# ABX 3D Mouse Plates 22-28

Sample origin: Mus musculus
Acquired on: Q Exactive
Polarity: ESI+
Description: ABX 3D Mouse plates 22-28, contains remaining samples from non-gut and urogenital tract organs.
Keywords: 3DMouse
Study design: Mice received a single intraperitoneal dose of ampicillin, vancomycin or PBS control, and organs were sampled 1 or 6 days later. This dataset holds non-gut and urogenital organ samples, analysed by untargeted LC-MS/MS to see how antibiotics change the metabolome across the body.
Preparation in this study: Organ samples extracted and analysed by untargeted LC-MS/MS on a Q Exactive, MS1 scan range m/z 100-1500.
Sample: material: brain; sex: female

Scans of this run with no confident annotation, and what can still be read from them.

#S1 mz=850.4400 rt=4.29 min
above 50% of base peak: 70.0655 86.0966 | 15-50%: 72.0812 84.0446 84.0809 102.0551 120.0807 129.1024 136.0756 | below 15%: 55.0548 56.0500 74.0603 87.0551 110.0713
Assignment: Fragments with one fitting formula: 136.0756 C8H10NO+, 129.1024 C6H13N2O+, 120.0807 C8H10N+, 110.0713 C5H8N3+, 102.0551 C4H8NO2+, 87.0551 C3H7N2O+, 86.0966 C5H12N+, 84.0809 C5H10N+, 84.0446 C4H6NO+, 74.0603 C3H8NO+, 72.0812 C4H10N+, 70.0655 C4H8N+, 56.0500 C3H6N+. Possible markers: 136.0756 (tyrosine immonium), 120.0807 (phenylalanine immonium), 86.0966 (leucine or isoleucine immonium). No confident formula. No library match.

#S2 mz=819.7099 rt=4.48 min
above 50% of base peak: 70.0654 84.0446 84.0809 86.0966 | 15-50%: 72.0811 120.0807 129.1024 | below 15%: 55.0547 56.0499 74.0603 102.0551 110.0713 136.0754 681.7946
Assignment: Fragments with one fitting formula: 129.1024 C6H13N2O+, 120.0807 C8H10N+, 110.0713 C5H8N3+, 102.0551 C4H8NO2+, 86.0966 C5H12N+, 84.0809 C5H10N+, 84.0446 C4H6NO+, 74.0603 C3H8NO+, 72.0811 C4H10N+, 70.0654 C4H8N+, 56.0499 C3H6N+, 55.0547 C4H7+. Possible markers: 120.0807 (phenylalanine immonium), 86.0966 (leucine or isoleucine immonium), 84.0809 (lysine or pipecolate immonium). No confident formula. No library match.

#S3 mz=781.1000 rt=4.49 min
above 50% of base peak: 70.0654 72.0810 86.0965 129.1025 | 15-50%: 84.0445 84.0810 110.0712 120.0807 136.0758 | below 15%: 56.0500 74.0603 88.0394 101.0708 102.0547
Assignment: Fragments with one fitting formula: 136.0758 C8H10NO+, 129.1025 C6H13N2O+, 120.0807 C8H10N+, 110.0712 C5H8N3+, 102.0547 C4H8NO2+, 101.0708 C4H9N2O+, 88.0394 C3H6NO2+, 86.0965 C5H12N+, 84.0810 C5H10N+, 84.0445 C4H6NO+, 74.0603 C3H8NO+, 72.0810 C4H10N+, 70.0654 C4H8N+, 56.0500 C3H6N+. Possible markers: 136.0758 (tyrosine immonium), 120.0807 (phenylalanine immonium), 110.0712 (histidine immonium). No confident formula. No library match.

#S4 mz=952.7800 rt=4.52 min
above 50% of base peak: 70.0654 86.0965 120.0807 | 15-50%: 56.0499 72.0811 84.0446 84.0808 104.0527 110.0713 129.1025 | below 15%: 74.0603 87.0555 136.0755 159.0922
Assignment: Fragments with one fitting formula: 159.0922 C10H11N2+, 129.1025 C6H13N2O+, 120.0807 C8H10N+, 110.0713 C5H8N3+, 87.0555 C3H7N2O+, 86.0965 C5H12N+, 84.0808 C5H10N+, 84.0446 C4H6NO+, 74.0603 C3H8NO+, 72.0811 C4H10N+, 70.0654 C4H8N+, 56.0499 C3H6N+. Possible markers: 120.0807 (phenylalanine immonium), 110.0713 (histidine immonium), 86.0965 (leucine or isoleucine immonium). No confident formula. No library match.

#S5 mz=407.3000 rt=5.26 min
above 50% of base peak: 57.0340 [C3H5O+] | 15-50%: 59.0496 [C3H7O+] 99.0804 [C6H11O+] 115.0755 [C6H11O2+] 139.0753 [C8H11O2+] 157.1223 [C9H17O2+] 246.1850 | below 15%: 123.0802 [C8H11O+] 137.0967 [C9H13O+] 187.1495 188.1437 228.1744 306.2024 347.2288
Assignment: Tentatively C=CCOCC(C)OCC(C)OCC(C)OCC(C)OCC(C)OCC(C)O (C21H42O7, [M+H]+). Likely class: Organooxygen compounds. (p = 0.55).
Possible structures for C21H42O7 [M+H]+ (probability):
C=CCOCC(C)OCC(C)OCC(C)OCC(C)OCC(C)OCC(C)O, p=55%
not listed, p=45%

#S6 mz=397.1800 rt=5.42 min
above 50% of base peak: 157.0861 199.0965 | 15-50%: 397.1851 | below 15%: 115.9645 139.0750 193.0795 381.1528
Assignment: Possibly a dimer of the ion at 199.0965. Fragments with one fitting formula: 157.0861 C8H13O3+. Tentative formulas, best first: C19H29N2O5S+ (score 0.11, explains 82%). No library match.

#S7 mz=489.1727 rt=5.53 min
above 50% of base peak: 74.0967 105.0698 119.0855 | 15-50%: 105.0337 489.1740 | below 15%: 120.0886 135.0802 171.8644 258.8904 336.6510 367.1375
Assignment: Fragments with one fitting formula: 135.0802 C9H11O+, 119.0855 C9H11+, 105.0698 C8H9+, 74.0967 C4H12N+. Tentative formulas, best first: C20H29N2O12+ (score 0.22, explains 82%). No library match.

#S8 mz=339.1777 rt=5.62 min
above 50% of base peak: 227.0525 [C8H12NaO6+] 339.1773 [precursor] | 15-50%: 292.8369 | below 15%: 56.9653 70.9737 [NaO3+] 96.0077 169.0113 [C5H6NaO5+] 179.7785 209.0411 326.2235 333.8585
Assignment: C16H28NaO6+; most likely C16H28O6 as [M+Na]+. No structure assigned. A better scan would help confirm this. (p = 0.87)

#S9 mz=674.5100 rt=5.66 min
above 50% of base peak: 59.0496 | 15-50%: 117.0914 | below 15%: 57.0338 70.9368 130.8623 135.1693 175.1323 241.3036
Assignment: Fragments with one fitting formula: 117.0914 C6H13O2+, 59.0496 C3H7O+, 57.0338 C3H5O+. Tentative formulas, best first: C37H73NO7P+ (score 0.43, explains 69%). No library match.

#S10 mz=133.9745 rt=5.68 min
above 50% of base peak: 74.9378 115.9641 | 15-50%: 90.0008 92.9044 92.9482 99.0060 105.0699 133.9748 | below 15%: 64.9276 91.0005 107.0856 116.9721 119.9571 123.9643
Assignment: Losses from the precursor: H2O to 115.9641. No confident formula. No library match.

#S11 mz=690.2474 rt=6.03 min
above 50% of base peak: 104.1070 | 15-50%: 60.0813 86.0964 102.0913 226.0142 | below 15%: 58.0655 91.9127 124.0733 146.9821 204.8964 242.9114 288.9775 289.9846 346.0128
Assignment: Fragments with one fitting formula: 104.1070 C5H14NO+, 102.0913 C5H12NO+, 86.0964 C5H12N+, 60.0813 C3H10N+. Possible markers: 104.1070 (choline), 86.0964 (leucine or isoleucine immonium). No confident formula. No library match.

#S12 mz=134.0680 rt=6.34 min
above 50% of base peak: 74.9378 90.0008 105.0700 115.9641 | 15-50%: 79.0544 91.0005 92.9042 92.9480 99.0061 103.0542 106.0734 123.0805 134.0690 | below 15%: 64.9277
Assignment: The ion is C9H9O+. The selected precursor is its M+1 isotope peak.

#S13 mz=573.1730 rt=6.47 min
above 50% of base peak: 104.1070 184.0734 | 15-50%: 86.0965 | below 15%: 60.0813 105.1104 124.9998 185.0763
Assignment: Fragments with one fitting formula: 104.1070 C5H14NO+, 86.0965 C5H12N+, 60.0813 C3H10N+. Possible markers: 104.1070 (choline). No confident formula. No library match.

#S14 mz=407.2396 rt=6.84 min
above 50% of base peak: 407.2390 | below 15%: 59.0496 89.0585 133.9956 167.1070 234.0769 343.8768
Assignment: Ion formula probably C21H36NaO6+. A better scan would help confirm this.

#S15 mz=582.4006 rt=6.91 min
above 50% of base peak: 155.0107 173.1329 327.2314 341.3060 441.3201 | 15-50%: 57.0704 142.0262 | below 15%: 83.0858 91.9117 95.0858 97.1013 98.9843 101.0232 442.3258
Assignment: Fragments with one fitting formula: 173.1329 C13H17+, 101.0232 C4H5O3+, 97.1013 C7H13+, 95.0858 C7H11+, 83.0858 C6H11+, 57.0704 C4H9+. No confident formula. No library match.

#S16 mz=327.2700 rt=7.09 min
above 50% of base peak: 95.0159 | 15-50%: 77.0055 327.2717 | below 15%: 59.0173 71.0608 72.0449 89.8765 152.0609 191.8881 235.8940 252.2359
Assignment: Fragments with one fitting formula: 72.0449 C3H6NO+, 71.0608 C3H7N2+. No confident formula. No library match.

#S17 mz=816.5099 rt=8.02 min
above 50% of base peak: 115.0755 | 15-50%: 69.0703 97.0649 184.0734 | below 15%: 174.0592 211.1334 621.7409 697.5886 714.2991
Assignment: Fragments with one fitting formula: 115.0755 C6H11O2+, 97.0649 C6H9O+, 69.0703 C5H9+. No confident formula. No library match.

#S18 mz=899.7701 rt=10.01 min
above 50% of base peak: 277.2160 [C18H29O2+] | 15-50%: 67.0546 [C5H7+] 69.0702 [C5H9+] 71.0858 [C5H11+] 81.0700 [C6H9+] 93.0700 [C7H9+] 95.0854 [C7H11+] 105.0701 [C8H9+] 107.0856 [C8H11+] 121.1010 [C9H13+] 133.1013 [C10H13+] 135.1168 [C10H15+] 151.1123 [C10H15O+] 179.1430 [C12H19O+]
Assignment: Ion formula probably C57H103O7+. Another ion of the same compound would help confirm this. (p = 0.71)
